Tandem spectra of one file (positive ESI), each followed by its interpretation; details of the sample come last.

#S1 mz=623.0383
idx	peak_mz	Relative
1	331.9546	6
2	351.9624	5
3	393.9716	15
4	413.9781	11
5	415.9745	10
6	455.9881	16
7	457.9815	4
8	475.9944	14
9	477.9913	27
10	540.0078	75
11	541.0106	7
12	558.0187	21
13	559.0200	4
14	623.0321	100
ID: Reads as inorganic or metal-containing ion. A better scan would help confirm this. RT = 0.0 min

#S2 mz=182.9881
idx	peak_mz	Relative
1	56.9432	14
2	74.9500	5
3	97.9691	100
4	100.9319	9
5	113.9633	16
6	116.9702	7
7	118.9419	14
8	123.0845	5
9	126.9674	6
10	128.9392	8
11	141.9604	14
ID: Reads as inorganic or metal-containing ion. RT = 1.2 min

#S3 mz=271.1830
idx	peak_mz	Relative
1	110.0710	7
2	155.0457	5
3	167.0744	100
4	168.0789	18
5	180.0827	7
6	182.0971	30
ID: Likely Doxylamine, CN(C)CCOC(C)(c1ccccc1)c1ccccn1 (C17H22N2O, [M+H]+). Class: Benzene and substituted derivatives. RT = 3.0 min.
Structure candidates for C17H22N2O [M+H]+, most likely first: Doxylamine, CN(C)CCOC(C)(c1ccccc1)c1ccccn1 0.89 | not listed 0.11

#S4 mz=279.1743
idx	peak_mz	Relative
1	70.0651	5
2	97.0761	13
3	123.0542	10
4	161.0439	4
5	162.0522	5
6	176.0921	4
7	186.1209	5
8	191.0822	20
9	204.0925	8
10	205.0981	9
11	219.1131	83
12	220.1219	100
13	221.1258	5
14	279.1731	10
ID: Peaks explained: 219.1131 C12H15N2O2+, 191.0822 C10H11N2O2+. Ion formula probably C15H23N2O3+. RT = 3.1 min

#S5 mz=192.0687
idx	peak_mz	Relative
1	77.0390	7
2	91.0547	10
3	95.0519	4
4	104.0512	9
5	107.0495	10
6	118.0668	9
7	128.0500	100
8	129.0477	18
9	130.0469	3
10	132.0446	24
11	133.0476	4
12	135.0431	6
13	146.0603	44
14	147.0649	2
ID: Probably not a sample metabolite as such: calcium adduct ion, CaC7H12N4+. RT = 3.3 min

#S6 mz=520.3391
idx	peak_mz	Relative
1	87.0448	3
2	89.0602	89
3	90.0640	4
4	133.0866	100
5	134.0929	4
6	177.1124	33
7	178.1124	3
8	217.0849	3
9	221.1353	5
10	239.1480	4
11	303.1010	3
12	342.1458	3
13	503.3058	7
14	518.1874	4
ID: Likely undecaethylene glycol, OCCOCCOCCOCCOCCOCCOCCOCCOCCOCCOCCO (C22H46O12, [M+NH4]+). A better scan would help confirm this. RT = 3.4 min.
Structure candidates for C22H46O12 [M+NH4]+, most likely first: undecaethylene glycol, OCCOCCOCCOCCOCCOCCOCCOCCOCCOCCOCCO 0.74 | not listed 0.26

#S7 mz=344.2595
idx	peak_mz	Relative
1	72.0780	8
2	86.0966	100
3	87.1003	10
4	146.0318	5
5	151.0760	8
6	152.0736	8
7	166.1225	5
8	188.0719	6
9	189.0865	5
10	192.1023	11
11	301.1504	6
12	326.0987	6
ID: Assigned ions: 192.1023 C11H14NO2+, 86.0966 C5H12N+. Ion formula probably C22H34NO2+. RT = 3.5 min

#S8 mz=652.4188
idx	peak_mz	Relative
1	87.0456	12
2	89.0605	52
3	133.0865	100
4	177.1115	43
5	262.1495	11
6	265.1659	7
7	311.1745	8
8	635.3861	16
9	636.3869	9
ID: Peaks explained: 133.0865 C6H13O3+, 89.0605 C4H9O2+. Likely HO-PEG14-OH, OCCOCCOCCOCCOCCOCCOCCOCCOCCOCCOCCOCCOCCOCCO (C28H58O15, [M+NH4]+). Class: Organooxygen compounds. RT = 3.7 min.
Structure candidates for C28H58O15 [M+NH4]+, most likely first: HO-PEG14-OH, OCCOCCOCCOCCOCCOCCOCCOCCOCCOCCOCCOCCOCCOCCO 0.84 | not listed 0.16

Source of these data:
Organism or sample type: Homo sapiens
Instrument: maXis
Preparation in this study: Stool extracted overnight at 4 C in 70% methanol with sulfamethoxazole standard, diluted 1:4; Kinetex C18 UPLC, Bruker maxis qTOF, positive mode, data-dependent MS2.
Clinical group: Crohn's disease
Material: feces
Data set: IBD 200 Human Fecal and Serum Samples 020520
Keywords: human, fecal, IBD
MassIVE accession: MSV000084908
